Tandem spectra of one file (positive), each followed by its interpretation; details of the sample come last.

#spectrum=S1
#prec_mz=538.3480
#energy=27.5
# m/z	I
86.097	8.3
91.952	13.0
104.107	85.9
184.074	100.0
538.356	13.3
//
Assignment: By mass alone: 104.107 C5H14NO+, 86.097 C5H12N+. Commonly read as 104.107 (choline), though other structures fit. Candidate ion formulas, none certain: C26H53NO8P+ 0.30. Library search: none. RT 158 s.

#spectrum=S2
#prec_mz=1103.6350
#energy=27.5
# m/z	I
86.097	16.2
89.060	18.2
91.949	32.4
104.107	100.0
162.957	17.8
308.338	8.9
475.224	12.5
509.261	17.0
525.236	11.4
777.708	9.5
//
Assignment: By mass alone: 104.107 C5H14NO+, 89.060 C4H9O2+, 86.097 C5H12N+. Commonly read as 104.107 (choline), 89.060 (polyethylene glycol unit), 86.097 (leucine or isoleucine immonium), though other structures fit. No formula scored well. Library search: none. RT 171 s.

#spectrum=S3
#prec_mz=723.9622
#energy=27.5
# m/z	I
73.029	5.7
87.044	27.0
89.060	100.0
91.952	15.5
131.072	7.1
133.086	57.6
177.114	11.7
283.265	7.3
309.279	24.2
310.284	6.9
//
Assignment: By mass alone: 89.060 C4H9O2+, 87.044 C4H7O2+, 73.029 C3H5O2+. Commonly read as 89.060 (polyethylene glycol unit), though other structures fit. No formula scored well. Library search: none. RT 171 s.

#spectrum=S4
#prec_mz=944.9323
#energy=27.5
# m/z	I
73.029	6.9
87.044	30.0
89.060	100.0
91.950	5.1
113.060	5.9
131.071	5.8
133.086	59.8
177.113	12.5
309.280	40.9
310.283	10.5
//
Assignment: By mass alone: 89.060 C4H9O2+, 87.044 C4H7O2+, 73.029 C3H5O2+. Commonly read as 89.060 (polyethylene glycol unit), though other structures fit. No formula scored well. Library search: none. The spectrum may be mixed. RT 176 s.

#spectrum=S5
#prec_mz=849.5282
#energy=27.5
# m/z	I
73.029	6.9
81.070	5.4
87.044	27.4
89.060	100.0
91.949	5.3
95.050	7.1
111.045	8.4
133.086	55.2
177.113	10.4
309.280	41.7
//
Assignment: By mass alone: 89.060 C4H9O2+, 87.044 C4H7O2+, 81.070 C6H9+, 73.029 C3H5O2+. Commonly read as 89.060 (polyethylene glycol unit), though other structures fit. No formula scored well. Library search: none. The spectrum may be mixed. RT 183 s.

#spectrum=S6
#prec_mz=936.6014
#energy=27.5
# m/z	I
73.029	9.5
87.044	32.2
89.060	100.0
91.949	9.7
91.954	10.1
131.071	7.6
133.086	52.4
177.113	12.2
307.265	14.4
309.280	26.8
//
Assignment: By mass alone: 89.060 C4H9O2+, 87.044 C4H7O2+, 73.029 C3H5O2+. Commonly read as 89.060 (polyethylene glycol unit), though other structures fit. No formula scored well. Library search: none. RT 185 s.

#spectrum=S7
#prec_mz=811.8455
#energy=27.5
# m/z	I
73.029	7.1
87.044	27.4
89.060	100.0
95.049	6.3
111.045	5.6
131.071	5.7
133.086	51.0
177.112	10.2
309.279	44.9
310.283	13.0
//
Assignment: By mass alone: 89.060 C4H9O2+, 87.044 C4H7O2+, 73.029 C3H5O2+. Commonly read as 89.060 (polyethylene glycol unit), though other structures fit. No formula scored well. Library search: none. The spectrum may be mixed. RT 185 s.

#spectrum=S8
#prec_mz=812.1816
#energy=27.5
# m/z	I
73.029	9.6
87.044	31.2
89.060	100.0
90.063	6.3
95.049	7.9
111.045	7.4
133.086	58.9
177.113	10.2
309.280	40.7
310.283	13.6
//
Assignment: By mass alone: 89.060 C4H9O2+, 87.044 C4H7O2+, 73.029 C3H5O2+. Commonly read as 89.060 (polyethylene glycol unit), though other structures fit. No formula scored well. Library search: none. The spectrum may be mixed. RT 185 s.

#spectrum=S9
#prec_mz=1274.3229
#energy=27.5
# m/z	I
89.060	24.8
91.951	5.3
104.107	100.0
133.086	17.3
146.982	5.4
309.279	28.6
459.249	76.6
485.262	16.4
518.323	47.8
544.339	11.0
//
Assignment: By mass alone: 104.107 C5H14NO+, 89.060 C4H9O2+. Commonly read as 104.107 (choline), 89.060 (polyethylene glycol unit), though other structures fit. No formula scored well. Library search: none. RT 191 s.

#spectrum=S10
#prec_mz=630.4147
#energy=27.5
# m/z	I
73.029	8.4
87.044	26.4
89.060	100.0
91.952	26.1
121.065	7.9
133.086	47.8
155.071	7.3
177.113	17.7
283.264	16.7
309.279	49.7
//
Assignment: Likely multiply charged ion. Another ion of the same compound would help confirm this. The spectrum may be mixed. RT 201 s.

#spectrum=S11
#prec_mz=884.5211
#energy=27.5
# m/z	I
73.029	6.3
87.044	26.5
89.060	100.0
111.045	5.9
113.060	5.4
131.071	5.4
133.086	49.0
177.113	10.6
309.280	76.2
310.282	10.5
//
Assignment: By mass alone: 89.060 C4H9O2+, 87.044 C4H7O2+, 73.029 C3H5O2+. Commonly read as 89.060 (polyethylene glycol unit), though other structures fit. No formula scored well. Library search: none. The spectrum may be mixed. RT 210 s.

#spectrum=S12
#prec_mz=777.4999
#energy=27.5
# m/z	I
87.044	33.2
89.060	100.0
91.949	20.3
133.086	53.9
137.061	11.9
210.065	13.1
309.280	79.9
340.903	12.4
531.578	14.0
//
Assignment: Tentative composition C40H73O14+. RT 211 s.
Candidates for C40H72O14 [M+H]+, with the chance of each: Roselipin 1B, CCC(C)CC(C)CC(C)C(OC1OC(CO)C(O)C(O)C1O)C(C)C=C(C)C(O)C(C)C=C(C)C(O)C(C)C=C(C)C(=O)OCC(O)C(O)C(O)CO, p=0.39; other, p=0.61
Peaks: 309.280: C20H37O2+; 137.061: C8H9O2+; 133.086: C6H13O3+; 89.060: C4H9O2+; 87.044: C4H7O2+

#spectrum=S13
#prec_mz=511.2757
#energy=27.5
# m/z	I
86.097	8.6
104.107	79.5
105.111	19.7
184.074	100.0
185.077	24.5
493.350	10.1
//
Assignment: By mass alone: 104.107 C5H14NO+, 86.097 C5H12N+. Commonly read as 104.107 (choline), though other structures fit. No formula scored well. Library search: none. The spectrum may be mixed. RT 218 s.

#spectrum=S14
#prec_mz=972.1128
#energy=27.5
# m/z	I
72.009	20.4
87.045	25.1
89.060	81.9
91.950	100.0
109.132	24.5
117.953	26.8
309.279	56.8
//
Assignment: By mass alone: 89.060 C4H9O2+, 87.045 C4H7O2+, 72.009 C2H2NO2+. Commonly read as 89.060 (polyethylene glycol unit), though other structures fit. No formula scored well. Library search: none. RT 218 s.

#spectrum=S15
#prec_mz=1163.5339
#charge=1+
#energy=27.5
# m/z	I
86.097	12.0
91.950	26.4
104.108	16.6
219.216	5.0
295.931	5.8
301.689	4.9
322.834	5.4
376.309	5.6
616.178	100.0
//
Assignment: By mass alone: 104.108 C5H14NO+, 86.097 C5H12N+. Commonly read as 104.108 (choline), though other structures fit. No formula scored well. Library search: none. RT 221 s.

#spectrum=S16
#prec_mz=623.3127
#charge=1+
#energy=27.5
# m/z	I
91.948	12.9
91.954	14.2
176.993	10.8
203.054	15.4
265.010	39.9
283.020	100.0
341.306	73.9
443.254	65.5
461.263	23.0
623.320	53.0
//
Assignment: A weak lead: LPI 18:0, C27H53O12P, [M+Na]+. Another ion of the same compound would help confirm this. RT 227 s.
Peaks: 623.320: C27H53NaO12P+ precursor; 461.263: C21H43NaO7P+; 443.254: C21H41NaO6P+; 341.306: C21H41O3+; 176.993: C3H7NaO5P+

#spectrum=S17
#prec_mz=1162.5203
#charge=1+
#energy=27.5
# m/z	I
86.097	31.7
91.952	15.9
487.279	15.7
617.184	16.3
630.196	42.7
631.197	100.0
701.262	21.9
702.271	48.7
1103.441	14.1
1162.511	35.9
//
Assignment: By mass alone: 86.097 C5H12N+. Commonly read as 86.097 (leucine or isoleucine immonium), though other structures fit. No formula scored well. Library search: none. RT 234 s.

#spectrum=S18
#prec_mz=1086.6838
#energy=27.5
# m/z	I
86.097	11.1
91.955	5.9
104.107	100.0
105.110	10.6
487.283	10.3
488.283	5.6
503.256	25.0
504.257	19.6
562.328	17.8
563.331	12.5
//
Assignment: By mass alone: 104.107 C5H14NO+, 86.097 C5H12N+. Commonly read as 104.107 (choline), though other structures fit. No formula scored well. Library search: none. RT 240 s.

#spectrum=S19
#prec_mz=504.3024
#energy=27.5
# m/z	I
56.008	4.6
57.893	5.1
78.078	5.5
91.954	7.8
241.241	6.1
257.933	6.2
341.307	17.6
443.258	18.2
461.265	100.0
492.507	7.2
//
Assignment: Likely the lipid LPE 18:0 (C23H48NO7P, [M+Na]+). This scan alone may not settle the call. RT 255 s.
Peaks: 461.265: C21H43NaO7P+ (loss of C2H5N); 443.258: C21H41NaO6P+ (loss of C2H7NO); 341.307: C21H41O3+

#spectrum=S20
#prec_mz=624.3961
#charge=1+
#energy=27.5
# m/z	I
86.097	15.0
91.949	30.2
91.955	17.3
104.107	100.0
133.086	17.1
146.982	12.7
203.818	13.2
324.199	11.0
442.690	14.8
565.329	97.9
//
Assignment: Tentative composition C32H60NNaO7P+. Class: Glycerophospholipids. Another ion of the same compound would help confirm this. RT 267 s.
Peaks: 565.329: C29H51NaO7P+ (loss of C3H9N); 146.982: C2H5NaO4P+; 104.107: C5H14NO+; 86.097: C5H12N+

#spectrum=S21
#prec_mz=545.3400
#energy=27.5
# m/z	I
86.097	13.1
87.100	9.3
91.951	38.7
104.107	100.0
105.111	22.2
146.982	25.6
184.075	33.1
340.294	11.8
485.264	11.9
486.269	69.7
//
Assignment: Tentative composition C28H51NO7P+. What was isolated is the M+1 isotope of that ion. RT 282 s.

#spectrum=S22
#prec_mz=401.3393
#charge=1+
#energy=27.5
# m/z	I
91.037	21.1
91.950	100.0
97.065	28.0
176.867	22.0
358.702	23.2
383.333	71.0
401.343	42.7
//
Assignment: Composition C27H45O2+; not identified further. This scan alone may not settle the call. Some main peaks are unassigned, so the spectrum may be mixed. RT 304 s.

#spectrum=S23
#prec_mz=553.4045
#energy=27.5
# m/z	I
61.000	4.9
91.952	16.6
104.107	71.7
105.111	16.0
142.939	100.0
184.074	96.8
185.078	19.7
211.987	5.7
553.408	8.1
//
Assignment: Composition C28H59NO7P+; not identified further. Class: Glycerophospholipids. What was isolated is the M+1 isotope of that ion. RT 306 s.

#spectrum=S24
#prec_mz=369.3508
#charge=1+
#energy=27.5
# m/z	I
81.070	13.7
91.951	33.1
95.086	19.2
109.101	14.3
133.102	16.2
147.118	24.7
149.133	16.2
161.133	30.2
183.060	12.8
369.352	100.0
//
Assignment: Composition C27H45+; not identified further. Class: Steroids and steroid derivatives. RT 309 s.
Peaks: 369.352: C27H45+ precursor; 161.133: C12H17+; 149.133: C11H17+; 147.118: C11H15+; 133.102: C10H13+; 109.101: C8H13+; 95.086: C7H11+; 81.070: C6H9+

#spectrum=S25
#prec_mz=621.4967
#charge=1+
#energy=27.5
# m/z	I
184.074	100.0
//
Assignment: Likely the lipid SM 28:0;O2 (C33H69N2O6P, [M+H]+). RT 312 s.
Peaks: 184.074: C5H15NO4P+

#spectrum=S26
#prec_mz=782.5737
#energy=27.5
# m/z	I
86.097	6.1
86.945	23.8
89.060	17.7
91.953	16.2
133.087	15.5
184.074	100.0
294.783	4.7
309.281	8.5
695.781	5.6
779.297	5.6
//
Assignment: Likely the lipid PC 36:4 (C44H80NO8P, [M+H]+). This scan alone may not settle the call. The spectrum may be mixed. RT 343 s.
Peaks: 309.281: C20H37O2+; 184.074: C5H15NO4P+; 86.097: C5H12N+

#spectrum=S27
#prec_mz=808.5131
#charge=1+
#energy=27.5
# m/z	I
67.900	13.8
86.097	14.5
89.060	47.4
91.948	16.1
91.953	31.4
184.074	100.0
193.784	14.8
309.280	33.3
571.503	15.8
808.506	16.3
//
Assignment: Tentative composition C44H75NO10P+. RT 345 s.
Peaks: 808.506: C44H75NO10P+ precursor; 309.280: C20H37O2+; 184.074: C5H15NO4P+; 86.097: C5H12N+

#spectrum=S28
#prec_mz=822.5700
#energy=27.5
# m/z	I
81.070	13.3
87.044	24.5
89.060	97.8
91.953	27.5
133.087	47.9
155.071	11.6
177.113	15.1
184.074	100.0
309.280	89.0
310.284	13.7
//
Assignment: By mass alone: 89.060 C4H9O2+, 87.044 C4H7O2+, 81.070 C6H9+. Commonly read as 89.060 (polyethylene glycol unit), though other structures fit. No formula scored well. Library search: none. The spectrum may be mixed. RT 349 s.

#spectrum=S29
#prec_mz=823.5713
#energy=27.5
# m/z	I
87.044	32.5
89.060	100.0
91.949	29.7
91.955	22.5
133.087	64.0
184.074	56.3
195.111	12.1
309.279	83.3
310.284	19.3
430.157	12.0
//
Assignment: By mass alone: 89.060 C4H9O2+, 87.044 C4H7O2+. Commonly read as 89.060 (polyethylene glycol unit), though other structures fit. No formula scored well. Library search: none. RT 349 s.

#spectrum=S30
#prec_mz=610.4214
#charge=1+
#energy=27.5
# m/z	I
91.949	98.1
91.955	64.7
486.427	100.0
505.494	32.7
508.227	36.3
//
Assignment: Composition C32H62NNaO6P+; not identified further. Another ion of the same compound would help confirm this. Some main peaks are unassigned, so the spectrum may be mixed. RT 349 s.

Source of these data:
Sample origin: Mus musculus
Mass spectrometer: Thermo Q Exactive Orbitrap
Run details: material: blood plasma; medium: linoleic acid-enriched diet; treatment: dimethyl fumarate; chromatography: Reversed phase; Thermo Acclaim C30 (150 x 2.1mm,3um); sample source: Plasma; diet: LA
Project: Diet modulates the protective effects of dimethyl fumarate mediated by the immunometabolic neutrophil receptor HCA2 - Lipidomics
